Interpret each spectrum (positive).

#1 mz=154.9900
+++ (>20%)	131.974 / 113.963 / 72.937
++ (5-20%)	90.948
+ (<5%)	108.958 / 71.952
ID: Reads as inorganic or metal-containing ion. Estimated probability 0.80. Retention 67 s.

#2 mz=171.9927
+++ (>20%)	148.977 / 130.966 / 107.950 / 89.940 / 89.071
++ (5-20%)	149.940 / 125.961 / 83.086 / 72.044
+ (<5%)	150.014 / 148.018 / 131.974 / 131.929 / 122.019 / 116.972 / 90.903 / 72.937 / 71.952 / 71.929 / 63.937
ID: Reads as inorganic or metal-containing ion. Estimated probability 0.80. Retention 80 s.

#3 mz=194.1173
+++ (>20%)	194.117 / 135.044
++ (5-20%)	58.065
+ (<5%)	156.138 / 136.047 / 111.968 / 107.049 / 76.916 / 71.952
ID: [M]+ of C11H16NO2; best candidate, uncertain: (4-carboxyphenyl)methyl-trimethylazanium, C[N+](C)(C)Cc1ccc(C(=O)O)cc1. Estimated probability 0.58. Retention 70 s.
Structure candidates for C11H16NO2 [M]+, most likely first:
(4-carboxyphenyl)methyl-trimethylazanium, C[N+](C)(C)Cc1ccc(C(=O)O)cc1 58%
(3-carboxyphenyl)methyl-trimethylazanium, C[N+](C)(C)Cc1cccc(C(=O)O)c1 6%
other 36%
Assigned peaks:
58.065: C3H8N+
135.044: C8H7O2+
194.117: precursor

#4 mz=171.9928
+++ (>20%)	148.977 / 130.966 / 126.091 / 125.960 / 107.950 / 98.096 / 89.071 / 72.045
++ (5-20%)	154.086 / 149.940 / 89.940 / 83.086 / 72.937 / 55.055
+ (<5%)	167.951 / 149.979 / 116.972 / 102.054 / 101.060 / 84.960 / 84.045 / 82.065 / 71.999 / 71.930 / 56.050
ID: Probably not a sample metabolite as such: iron adduct ion, FeC4H8N2O2+. Estimated probability 0.90. Retention 42 s.

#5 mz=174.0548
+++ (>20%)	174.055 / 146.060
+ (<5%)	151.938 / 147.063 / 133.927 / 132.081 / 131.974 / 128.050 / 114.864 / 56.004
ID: [M+H]+ of C10H7NO2, probably 2-quinolinecarboxylic acid, O=C(O)c1ccc2ccccc2n1. Estimated probability 0.71. Retention 69 s.
Structure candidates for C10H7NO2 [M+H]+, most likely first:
2-quinolinecarboxylic acid, O=C(O)c1ccc2ccccc2n1 71%
other 29%
Assigned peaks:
146.060: C9H8NO+
174.055: precursor

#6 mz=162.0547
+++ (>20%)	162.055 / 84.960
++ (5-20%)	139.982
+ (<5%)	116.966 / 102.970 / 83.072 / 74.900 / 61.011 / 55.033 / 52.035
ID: The ion is C9H8NO2+. Possibly formed in the source. Retention 74 s.

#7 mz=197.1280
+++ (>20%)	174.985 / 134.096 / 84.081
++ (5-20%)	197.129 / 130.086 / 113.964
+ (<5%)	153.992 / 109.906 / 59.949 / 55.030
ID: [M+H]+ of C10H16N2O2, probably alpha-Amino-1H-pyrrole-1-hexanoic acid, NC(CCCCn1cccc1)C(=O)O. Likely class: Carboxylic acids and derivatives. Estimated probability 0.71. Retention 85 s.
Structure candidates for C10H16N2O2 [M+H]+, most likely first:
alpha-Amino-1H-pyrrole-1-hexanoic acid, NC(CCCCn1cccc1)C(=O)O 71%
other 29%
Assigned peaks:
84.081: C5H10N+
130.086: C6H12NO2+ (piece *CCCCC(N)C(=O)O)
134.096: C9H12N+
197.129: precursor

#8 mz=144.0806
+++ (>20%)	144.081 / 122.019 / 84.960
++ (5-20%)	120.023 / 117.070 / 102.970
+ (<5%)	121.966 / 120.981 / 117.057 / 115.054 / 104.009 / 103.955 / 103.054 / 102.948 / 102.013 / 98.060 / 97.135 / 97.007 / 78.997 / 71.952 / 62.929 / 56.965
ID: Reads as inorganic or metal-containing ion. A better scan would help confirm this. Estimated probability 0.78. Retention 71 s.

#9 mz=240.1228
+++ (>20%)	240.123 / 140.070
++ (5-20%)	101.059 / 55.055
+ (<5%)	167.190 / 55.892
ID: C12H18NO4+; most likely C12H17NO4 as [M+H]+. No structure assigned. A better scan would help confirm this. Estimated probability 0.78. Retention 62 s.
Assigned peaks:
55.055: C4H7+
101.059: C5H9O2+
140.070: C7H10NO2+
240.123: precursor

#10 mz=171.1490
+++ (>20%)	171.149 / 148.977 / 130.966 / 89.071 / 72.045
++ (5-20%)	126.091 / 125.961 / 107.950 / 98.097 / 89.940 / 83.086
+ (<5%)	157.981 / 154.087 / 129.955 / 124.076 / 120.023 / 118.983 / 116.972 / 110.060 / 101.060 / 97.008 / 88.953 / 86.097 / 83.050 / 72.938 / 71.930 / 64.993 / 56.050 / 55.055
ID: Ion formula probably C9H19N2O+. Some main peaks are unassigned, so the spectrum may be mixed. Retention 41 s.

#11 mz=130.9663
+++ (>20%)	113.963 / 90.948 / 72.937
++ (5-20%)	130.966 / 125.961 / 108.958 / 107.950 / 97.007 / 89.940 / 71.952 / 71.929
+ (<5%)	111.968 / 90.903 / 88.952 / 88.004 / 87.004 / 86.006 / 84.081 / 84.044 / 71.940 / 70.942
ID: Reads as inorganic or metal-containing ion. Estimated probability 0.80. Retention 71 s.

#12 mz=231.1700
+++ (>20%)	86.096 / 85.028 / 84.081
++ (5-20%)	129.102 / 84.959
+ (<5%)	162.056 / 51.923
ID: [M+H]+ of C11H22N2O3; a weak lead is ValylIsoleucine, CCC(C)C(NC(=O)C(N)C(C)C)C(=O)O or something close to it. Likely class: Carboxylic acids and derivatives. A better scan would help confirm this. Estimated probability 0.58. Retention 39 s.
Assigned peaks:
84.081: C5H10N+
85.028: C4H5O2+
86.096: C5H12N+
129.102: C6H13N2O+

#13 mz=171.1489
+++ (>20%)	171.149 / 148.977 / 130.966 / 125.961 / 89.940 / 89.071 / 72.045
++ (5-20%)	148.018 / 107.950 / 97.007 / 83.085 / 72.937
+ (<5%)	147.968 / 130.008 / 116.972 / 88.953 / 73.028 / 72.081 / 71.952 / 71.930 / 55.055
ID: Ion formula probably C9H19N2O+. Some main peaks are unassigned, so the spectrum may be mixed. Retention 76 s.

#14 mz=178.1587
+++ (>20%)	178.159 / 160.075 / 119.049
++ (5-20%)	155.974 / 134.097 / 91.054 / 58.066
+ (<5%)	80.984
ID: Ion formula probably C12H20N+. A better scan would help confirm this. Retention 75 s.

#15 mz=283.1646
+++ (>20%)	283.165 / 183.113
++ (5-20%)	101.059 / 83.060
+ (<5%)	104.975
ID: Ion formula probably C14H23N2O4+. A better scan would help confirm this. Estimated probability 0.70. Retention 61 s.
Assigned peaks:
83.060: C4H7N2+
101.059: C5H9O2+
183.113: C9H15N2O2+
283.165: precursor

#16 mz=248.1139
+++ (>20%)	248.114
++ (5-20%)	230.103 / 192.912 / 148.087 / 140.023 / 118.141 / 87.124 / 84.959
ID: Ion formula probably C11H14N5O2+. A better scan would help confirm this. Retention 44 s.

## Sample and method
Organism or sample type: Rattus
Mass spectrometer: Q Exactive
Preparation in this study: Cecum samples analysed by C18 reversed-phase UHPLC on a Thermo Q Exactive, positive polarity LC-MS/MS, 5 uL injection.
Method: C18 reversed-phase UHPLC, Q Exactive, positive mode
Material: cecum
Dataset: SEED - Rat Cecum
Tags: SEED, CMI, rat, cecum
MassIVE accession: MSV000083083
